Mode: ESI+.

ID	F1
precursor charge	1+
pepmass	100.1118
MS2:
[44.404,10.4]
[52.155,10.3]
[54.707,11.6]
[55.054,36.8] = C4H7+ loss of C2H7N
[70.689,12.2]
[71.661,11.2]
[83.085,24.1] = C6H11+ loss of NH3
[100.112,100.0] = C6H14N+ precursor
$$$$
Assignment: The ion is C6H14N+. Retention time: 510 s. CE 50.

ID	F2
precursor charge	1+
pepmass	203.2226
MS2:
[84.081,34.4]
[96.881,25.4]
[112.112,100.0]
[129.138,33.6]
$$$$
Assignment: C10H27N4+; most likely C10H26N4 as [M+H]+. No structure assigned. Some main peaks are unassigned, so the spectrum may be mixed. Retention time: 511 s. CE 50.

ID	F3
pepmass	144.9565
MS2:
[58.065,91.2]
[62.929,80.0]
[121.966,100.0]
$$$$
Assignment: Likely inorganic or metal-containing ion. Retention time: 512 s. CE 50.

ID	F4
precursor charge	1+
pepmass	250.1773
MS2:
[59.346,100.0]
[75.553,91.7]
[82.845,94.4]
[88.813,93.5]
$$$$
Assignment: Best ion formula, uncertain: C13H25NNaO2+. Another ion of the same compound would help confirm this. Some main peaks are unassigned, so the spectrum may be mixed. Retention time: 512 s. CE 50.

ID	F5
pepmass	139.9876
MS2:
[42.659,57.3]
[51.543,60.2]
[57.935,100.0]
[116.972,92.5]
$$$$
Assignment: Likely inorganic or metal-containing ion. Retention time: 517 s. CE 50.

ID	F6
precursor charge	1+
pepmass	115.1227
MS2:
[44.049,3.4]
[55.054,21.9] = C4H7+ loss of C2H8N2
[70.065,3.9]
[72.081,100.0] = C4H10N+ loss of C2H5N
[115.123,6.0] = C6H15N2+ precursor
$$$$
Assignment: C6H15N2+; most likely C6H14N2 as [M+H]+. No structure assigned. Retention time: 520 s. CE 50.
Chance of each structure for C6H14N2 [M+H]+: 2,4,5-trimethylimidazolidine, CC1NC(C)C(C)N1 5% | 2-methyl-1,3-diazepane, CC1NCCCCN1 4% | N'-ethenylbutane-1,4-diamine, C=CNCCCCN 4% | 2-(aziridin-1-yl)-2-methylpropan-1-amine, CC(C)(CN)N1CC1 3% | not listed 84%

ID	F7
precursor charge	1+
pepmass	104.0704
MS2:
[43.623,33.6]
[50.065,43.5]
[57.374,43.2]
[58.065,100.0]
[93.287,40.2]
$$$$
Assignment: The ion is C4H10NO2+. A better scan would help confirm this. Retention time: 520 s. CE 50.

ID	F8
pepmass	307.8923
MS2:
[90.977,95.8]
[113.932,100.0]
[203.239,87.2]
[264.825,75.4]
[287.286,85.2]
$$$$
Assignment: Likely inorganic or metal-containing ion. Retention time: 523 s. CE 50.

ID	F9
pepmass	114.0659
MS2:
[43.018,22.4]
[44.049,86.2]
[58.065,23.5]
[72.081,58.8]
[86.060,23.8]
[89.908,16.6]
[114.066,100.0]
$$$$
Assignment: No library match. No confident formula. The spectrum may be mixed. Retention time: 524 s. CE 50.

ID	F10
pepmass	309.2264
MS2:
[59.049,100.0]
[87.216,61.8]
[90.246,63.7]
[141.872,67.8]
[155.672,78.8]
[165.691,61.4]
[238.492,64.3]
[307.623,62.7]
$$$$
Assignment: Best ion formula, uncertain: C15H33O6+. A better scan would help confirm this. Some main peaks are unassigned, so the spectrum may be mixed. Retention time: 526 s. CE 50.

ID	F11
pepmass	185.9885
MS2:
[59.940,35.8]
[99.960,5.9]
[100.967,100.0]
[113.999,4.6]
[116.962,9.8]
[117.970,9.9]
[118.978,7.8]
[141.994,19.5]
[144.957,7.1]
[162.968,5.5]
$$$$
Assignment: Likely inorganic or metal-containing ion. The spectrum may be mixed. Retention time: 542 s. CE 50.

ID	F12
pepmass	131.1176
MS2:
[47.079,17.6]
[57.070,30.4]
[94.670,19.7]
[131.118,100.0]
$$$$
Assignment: The ion is C6H15N2O+. A better scan would help confirm this. The spectrum may be mixed. Retention time: 543 s. CE 50.

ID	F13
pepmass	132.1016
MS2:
[44.049,7.6] = C2H6N+ loss of C4H8O2
[51.517,5.7]
[67.589,6.1]
[86.096,100.0] = C5H12N+ loss of CH2O2
[132.102,6.6] = C6H14NO2+ precursor
$$$$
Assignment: [M+H]+ of C6H13NO2; a weak lead is Leucine, CC(C)CC(N)C(=O)O or something close to it. A better scan would help confirm this. Retention time: 543 s. CE 50.
Chance of each structure for C6H13NO2 [M+H]+: Leucine, CC(C)CC(N)C(=O)O 51% | Isoleucine, CCC(C)C(N)C(=O)O 9% | not listed 40%

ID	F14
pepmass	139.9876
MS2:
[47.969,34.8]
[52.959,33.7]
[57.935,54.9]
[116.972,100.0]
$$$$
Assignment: Likely inorganic or metal-containing ion. Retention time: 544 s. CE 50.

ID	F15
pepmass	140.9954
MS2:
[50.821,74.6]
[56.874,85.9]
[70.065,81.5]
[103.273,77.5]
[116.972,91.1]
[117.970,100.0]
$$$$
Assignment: Likely inorganic or metal-containing ion. A better scan would help confirm this. The spectrum may be mixed. Retention time: 545 s. CE 50.

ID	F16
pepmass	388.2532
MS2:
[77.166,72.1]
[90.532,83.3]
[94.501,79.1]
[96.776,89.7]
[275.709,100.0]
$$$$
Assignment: Best ion formula, uncertain: C16H38NO9+. A better scan would help confirm this. Some main peaks are unassigned, so the spectrum may be mixed. Retention time: 545 s. CE 50.

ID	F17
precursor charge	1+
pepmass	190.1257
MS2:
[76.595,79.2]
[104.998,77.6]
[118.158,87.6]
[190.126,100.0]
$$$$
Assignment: The ion is C9H20NOS+. A better scan would help confirm this. Retention time: 547 s. CE 50.

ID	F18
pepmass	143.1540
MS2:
[72.081,52.0] = C4H10N+ loss of C4H9N
[100.112,100.0] = C6H14N+ loss of C2H5N
$$$$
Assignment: The ion is C8H19N2+. Retention time: 547 s. CE 50.

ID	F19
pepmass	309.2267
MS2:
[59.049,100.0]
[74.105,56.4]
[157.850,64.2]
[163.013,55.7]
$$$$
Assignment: Best ion formula, uncertain: C15H33O6+. A better scan would help confirm this. Some main peaks are unassigned, so the spectrum may be mixed. Retention time: 548 s. CE 50.

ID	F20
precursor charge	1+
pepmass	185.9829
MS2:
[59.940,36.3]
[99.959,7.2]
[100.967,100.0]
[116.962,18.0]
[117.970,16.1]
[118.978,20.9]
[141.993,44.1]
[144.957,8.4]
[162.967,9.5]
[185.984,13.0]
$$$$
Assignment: Likely inorganic or metal-containing ion. Retention time: 548 s. CE 50.

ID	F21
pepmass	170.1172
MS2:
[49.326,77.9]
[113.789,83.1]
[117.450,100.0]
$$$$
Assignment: Best ion formula, uncertain: C9H16NO2+. A better scan would help confirm this. Some main peaks are unassigned, so the spectrum may be mixed. Retention time: 550 s. CE 50.

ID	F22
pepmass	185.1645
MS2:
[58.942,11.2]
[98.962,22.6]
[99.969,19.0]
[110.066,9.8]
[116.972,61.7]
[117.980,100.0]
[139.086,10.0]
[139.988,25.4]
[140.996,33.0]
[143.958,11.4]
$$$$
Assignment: Likely inorganic or metal-containing ion. A better scan would help confirm this. The spectrum may be mixed. Retention time: 552 s. CE 50.

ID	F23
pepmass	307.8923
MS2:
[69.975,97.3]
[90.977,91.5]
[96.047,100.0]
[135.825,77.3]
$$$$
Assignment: Likely inorganic or metal-containing ion. Retention time: 552 s. CE 50.

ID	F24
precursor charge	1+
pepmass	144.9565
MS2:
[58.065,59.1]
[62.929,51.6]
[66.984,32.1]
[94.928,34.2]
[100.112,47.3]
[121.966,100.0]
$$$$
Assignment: Likely inorganic or metal-containing ion. Retention time: 554 s. CE 50.

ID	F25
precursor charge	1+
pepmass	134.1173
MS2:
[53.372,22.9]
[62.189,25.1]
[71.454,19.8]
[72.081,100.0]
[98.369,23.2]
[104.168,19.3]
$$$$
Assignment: The ion is C6H16NO2+. A better scan would help confirm this. Some main peaks are unassigned, so the spectrum may be mixed. Retention time: 566 s. CE 50.

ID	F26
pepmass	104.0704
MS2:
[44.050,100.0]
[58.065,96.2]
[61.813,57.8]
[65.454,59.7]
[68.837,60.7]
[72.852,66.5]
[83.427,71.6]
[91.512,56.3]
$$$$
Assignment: C4H10NO2+; most likely C4H9NO2 as [M+H]+. No structure assigned. Some main peaks are unassigned, so the spectrum may be mixed. Retention time: 568 s. CE 50.

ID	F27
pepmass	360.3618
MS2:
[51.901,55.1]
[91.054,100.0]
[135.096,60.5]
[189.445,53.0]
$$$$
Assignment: Best ion formula, uncertain: C25H46N+. Some main peaks are unassigned, so the spectrum may be mixed. Retention time: 570 s. CE 50.

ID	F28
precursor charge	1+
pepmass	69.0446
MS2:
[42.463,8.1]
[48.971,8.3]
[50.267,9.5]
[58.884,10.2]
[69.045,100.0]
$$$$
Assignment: The ion is C3H5N2+. May be an in-source fragment. Retention time: 574 s. CE 50.

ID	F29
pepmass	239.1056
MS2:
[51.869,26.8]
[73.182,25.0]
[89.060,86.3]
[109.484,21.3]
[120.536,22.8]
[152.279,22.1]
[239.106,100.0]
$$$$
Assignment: The ion is C8H19N2O4S+. A better scan would help confirm this. The spectrum may be mixed. Retention time: 576 s. CE 50.

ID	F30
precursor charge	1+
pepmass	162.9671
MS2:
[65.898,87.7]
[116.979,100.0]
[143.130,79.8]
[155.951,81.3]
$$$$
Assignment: Likely inorganic or metal-containing ion. Retention time: 578 s. CE 50.

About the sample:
Acquired on: Thermo Orbitrap Exploris 240
Run type: blank
Project: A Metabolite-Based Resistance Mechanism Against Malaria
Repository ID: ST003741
